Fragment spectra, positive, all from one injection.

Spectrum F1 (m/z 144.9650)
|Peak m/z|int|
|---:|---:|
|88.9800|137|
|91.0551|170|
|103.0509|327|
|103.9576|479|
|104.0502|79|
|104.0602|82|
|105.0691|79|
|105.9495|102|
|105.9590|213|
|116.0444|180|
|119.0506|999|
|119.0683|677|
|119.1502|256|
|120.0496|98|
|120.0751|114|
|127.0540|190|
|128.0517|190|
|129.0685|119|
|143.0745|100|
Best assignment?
Unassigned. Observed at 3.1 min.

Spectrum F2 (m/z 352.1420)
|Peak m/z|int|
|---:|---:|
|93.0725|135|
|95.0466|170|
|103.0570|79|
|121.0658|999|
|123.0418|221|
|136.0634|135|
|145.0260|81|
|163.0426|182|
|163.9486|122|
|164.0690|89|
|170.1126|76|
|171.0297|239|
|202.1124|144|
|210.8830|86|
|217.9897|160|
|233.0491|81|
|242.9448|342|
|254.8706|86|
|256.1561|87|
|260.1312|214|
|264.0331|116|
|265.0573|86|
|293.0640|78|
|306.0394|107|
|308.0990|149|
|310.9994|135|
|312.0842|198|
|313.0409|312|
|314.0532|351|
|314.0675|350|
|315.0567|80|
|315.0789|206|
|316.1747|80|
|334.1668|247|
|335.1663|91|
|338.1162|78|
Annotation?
By mass alone: 121.0658 C8H9O+. Observed at 3.1 min.

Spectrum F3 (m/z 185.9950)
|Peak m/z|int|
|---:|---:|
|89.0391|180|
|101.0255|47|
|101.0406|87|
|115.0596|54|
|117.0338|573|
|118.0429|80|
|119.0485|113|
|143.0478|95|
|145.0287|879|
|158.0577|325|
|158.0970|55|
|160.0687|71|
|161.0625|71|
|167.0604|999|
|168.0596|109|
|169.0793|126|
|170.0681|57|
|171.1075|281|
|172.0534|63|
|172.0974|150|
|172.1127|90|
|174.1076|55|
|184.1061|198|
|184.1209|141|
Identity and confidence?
No confident match or formula. Observed at 3.1 min.

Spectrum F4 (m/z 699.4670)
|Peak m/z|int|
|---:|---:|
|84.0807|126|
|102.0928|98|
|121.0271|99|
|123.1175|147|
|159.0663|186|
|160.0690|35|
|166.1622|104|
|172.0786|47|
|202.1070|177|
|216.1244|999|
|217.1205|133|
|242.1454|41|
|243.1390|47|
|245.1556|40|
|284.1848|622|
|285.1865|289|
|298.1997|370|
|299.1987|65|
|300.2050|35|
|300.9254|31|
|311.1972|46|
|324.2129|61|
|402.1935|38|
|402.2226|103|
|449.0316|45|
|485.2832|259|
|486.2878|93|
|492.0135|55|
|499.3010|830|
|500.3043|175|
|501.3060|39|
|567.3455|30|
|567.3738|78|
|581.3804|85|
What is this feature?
By mass alone: 123.1175 C9H15+, 84.0807 C5H10N+. Observed at 3.1 min.

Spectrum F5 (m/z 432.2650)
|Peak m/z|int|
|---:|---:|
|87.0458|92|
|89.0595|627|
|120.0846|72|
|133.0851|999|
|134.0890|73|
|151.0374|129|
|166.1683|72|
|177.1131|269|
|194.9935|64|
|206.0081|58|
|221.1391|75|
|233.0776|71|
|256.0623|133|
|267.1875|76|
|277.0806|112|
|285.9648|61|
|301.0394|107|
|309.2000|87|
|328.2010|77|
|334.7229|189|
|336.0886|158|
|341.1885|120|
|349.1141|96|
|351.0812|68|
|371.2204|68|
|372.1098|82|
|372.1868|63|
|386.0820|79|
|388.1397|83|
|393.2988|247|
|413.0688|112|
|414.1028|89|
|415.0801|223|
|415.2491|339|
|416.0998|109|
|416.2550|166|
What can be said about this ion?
By mass alone: 89.0595 C4H9O2+. Often a marker: 89.0595 (polyethylene glycol unit); isomers are possible. Observed at 3.1 min.

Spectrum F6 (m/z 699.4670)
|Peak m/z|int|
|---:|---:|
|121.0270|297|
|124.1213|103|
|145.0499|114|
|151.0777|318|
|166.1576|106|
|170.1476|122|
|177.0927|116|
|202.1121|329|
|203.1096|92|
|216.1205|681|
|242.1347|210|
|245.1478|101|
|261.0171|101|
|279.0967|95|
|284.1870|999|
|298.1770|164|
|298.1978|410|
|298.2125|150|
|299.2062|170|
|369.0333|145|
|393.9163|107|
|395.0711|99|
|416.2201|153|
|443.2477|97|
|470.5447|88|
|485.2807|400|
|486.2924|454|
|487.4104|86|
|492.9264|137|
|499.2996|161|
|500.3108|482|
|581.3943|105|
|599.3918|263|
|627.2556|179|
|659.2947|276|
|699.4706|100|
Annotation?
By mass alone: 145.0499 C6H9O4+. Observed at 3.1 min.

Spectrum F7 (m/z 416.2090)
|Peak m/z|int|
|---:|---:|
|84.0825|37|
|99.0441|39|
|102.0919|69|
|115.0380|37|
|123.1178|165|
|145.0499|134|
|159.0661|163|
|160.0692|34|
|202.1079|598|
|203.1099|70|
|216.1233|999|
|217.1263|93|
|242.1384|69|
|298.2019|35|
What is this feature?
By mass alone: 145.0499 C6H9O4+, 123.1178 C9H15+, 102.0919 C5H12NO+. Observed at 3.1 min.

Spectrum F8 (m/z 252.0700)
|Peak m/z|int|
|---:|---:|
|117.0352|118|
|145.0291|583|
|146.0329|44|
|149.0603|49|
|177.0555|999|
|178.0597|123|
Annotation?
Best ion formula, uncertain: C12H14NO3S+. Observed at 3.2 min.
Peak formulas, by exact mass: m/z 177.0555 C10H9O3+ loss of C2H5NS; m/z 149.0603 C9H9O2+; m/z 145.0291 C9H5O2+

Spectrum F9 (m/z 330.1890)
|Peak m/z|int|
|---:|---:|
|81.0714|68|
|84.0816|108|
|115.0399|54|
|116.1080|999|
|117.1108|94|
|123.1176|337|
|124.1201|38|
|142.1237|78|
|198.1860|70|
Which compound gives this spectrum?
Best ion formula, uncertain: C16H28NO6+. Observed at 3.2 min.
Peak formulas, by exact mass: m/z 198.1860 C12H24NO+; m/z 142.1237 C8H16NO+; m/z 123.1176 C9H15+; m/z 116.1080 C6H14NO+; m/z 115.0399 C5H7O3+; m/z 84.0816 C5H10N+

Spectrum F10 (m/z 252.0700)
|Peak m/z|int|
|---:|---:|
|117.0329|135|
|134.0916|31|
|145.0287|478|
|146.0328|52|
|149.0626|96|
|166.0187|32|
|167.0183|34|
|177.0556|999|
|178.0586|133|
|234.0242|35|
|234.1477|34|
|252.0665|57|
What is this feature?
Best ion formula, uncertain: C12H14NO3S+. Observed at 3.2 min.
Peak formulas, by exact mass: m/z 252.0665 precursor; m/z 177.0556 C10H9O3+ loss of C2H5NS; m/z 145.0287 C9H5O2+; m/z 117.0329 C8H5O+

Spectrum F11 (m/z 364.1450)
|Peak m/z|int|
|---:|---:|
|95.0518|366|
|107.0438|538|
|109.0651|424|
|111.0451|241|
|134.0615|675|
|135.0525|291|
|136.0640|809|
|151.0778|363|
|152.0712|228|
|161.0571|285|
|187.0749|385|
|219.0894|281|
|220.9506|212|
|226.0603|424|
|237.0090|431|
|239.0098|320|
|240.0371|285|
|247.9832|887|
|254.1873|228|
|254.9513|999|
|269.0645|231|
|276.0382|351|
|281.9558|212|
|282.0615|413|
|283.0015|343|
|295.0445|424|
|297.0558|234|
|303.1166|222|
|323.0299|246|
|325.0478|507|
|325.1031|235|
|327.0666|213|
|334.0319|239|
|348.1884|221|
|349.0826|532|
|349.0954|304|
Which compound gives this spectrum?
By mass alone: 152.0712 C8H10NO2+, 109.0651 C7H9O+. Observed at 3.2 min.

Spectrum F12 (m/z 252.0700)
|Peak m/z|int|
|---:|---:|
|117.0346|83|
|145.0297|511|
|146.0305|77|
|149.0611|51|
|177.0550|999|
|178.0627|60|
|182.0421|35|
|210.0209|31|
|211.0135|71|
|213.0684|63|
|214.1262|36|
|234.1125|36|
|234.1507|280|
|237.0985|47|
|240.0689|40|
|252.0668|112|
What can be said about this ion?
Best ion formula, uncertain: C12H14NO3S+. Observed at 3.2 min.
Peak formulas, by exact mass: m/z 252.0668 precursor; m/z 177.0550 C10H9O3+ loss of C2H5NS; m/z 145.0297 C9H5O2+; m/z 117.0346 C8H5O+

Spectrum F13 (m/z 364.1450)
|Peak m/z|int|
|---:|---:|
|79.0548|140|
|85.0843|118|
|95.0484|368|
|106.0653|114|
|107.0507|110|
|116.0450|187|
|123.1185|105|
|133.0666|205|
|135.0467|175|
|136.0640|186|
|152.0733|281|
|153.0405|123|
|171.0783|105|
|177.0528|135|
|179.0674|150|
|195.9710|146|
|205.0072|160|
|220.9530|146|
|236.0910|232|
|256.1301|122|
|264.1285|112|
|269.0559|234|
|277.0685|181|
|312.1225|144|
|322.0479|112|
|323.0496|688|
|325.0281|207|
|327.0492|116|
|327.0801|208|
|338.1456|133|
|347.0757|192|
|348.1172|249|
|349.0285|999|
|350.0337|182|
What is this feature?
By mass alone: 106.0653 C7H8N+, 79.0548 C6H7+. Observed at 3.2 min.

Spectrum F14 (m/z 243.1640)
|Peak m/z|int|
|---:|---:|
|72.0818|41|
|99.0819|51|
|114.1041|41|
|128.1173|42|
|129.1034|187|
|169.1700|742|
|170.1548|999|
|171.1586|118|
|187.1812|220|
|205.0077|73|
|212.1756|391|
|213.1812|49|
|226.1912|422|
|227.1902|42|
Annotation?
By mass alone: 170.1548 C10H20NO+, 169.1700 C10H21N2+. Observed at 3.2 min.

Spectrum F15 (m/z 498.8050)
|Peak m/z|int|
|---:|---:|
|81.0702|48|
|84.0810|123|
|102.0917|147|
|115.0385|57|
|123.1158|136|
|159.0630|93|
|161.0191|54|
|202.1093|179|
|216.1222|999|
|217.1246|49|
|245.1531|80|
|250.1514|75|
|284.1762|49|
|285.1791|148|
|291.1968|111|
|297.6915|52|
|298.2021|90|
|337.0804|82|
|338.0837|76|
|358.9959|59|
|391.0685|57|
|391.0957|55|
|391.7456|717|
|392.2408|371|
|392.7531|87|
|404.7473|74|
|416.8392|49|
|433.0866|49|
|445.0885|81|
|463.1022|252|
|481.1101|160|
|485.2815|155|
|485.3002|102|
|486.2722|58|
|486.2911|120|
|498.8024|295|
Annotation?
By mass alone: 115.0385 C5H7O3+, 102.0917 C5H12NO+, 84.0810 C5H10N+. Observed at 3.2 min.

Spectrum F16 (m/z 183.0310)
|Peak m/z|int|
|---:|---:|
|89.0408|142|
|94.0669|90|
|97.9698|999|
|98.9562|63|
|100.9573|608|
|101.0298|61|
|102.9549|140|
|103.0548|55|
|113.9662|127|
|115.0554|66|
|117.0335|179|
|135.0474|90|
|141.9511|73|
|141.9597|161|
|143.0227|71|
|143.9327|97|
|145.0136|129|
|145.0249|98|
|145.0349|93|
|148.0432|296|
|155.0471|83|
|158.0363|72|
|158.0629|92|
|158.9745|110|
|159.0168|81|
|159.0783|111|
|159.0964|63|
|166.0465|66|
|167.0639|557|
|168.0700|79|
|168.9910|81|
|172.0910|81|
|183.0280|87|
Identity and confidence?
By mass alone: 103.0548 C8H7+. Observed at 3.2 min.

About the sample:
Source: Lecanicillium psalliotae
Mass spectrometer: Xevo TQ MS
Medium: oats
Strain: H35
Title: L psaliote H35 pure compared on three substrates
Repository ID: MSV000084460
